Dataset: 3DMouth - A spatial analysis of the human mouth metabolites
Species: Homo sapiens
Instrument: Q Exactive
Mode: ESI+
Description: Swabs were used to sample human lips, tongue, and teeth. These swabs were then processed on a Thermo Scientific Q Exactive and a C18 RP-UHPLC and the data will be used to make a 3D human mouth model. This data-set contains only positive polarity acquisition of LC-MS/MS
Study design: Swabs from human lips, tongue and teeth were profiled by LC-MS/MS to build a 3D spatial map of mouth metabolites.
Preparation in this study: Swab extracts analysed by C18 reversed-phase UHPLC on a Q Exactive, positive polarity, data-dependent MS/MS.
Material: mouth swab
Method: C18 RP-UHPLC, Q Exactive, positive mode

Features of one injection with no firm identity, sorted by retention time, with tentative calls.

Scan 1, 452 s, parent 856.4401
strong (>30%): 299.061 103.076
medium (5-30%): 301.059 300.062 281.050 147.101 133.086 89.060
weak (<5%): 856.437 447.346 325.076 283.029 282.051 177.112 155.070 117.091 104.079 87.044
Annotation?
Reads as siloxane background ion. (p = 0.95)

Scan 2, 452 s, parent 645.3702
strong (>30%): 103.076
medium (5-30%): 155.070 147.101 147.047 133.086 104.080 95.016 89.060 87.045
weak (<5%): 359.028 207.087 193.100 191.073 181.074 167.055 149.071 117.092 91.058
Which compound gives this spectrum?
By mass alone: 89.060 C4H9O2+, 87.045 C4H7O2+.

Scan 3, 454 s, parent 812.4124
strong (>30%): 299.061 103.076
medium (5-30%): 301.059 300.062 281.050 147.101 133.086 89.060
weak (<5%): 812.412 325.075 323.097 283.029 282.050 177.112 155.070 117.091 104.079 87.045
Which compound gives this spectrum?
Reads as siloxane background ion. (p = 0.95)

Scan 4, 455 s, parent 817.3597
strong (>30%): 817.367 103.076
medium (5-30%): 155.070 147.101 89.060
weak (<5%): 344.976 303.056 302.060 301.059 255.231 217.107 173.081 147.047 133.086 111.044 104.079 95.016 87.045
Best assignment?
By mass alone: 89.060 C4H9O2+, 87.045 C4H7O2+. Commonly read as 89.060 (polyethylene glycol unit), though other structures fit.

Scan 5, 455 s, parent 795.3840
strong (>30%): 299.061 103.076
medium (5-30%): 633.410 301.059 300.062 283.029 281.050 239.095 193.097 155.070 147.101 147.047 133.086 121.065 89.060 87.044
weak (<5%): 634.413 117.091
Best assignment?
By mass alone: 89.060 C4H9O2+, 87.044 C4H7O2+. Commonly read as 89.060 (polyethylene glycol unit), though other structures fit.

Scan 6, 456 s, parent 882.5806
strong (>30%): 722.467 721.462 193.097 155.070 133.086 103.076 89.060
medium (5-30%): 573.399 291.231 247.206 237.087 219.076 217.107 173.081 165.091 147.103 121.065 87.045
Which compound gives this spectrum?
Best ion formula, uncertain: C44H84NO16+. (p = 0.69)

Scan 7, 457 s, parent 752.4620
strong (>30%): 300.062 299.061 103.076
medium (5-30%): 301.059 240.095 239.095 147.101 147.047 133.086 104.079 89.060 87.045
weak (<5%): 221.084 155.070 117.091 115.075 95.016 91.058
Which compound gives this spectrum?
Best ion formula, uncertain: C33H70NO17+. The call may need more than this one scan. (p = 0.62)

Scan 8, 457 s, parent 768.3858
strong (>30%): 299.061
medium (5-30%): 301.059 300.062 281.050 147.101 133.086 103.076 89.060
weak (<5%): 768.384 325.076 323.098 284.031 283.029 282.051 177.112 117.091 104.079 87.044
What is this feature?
Reads as siloxane background ion. (p = 0.95)
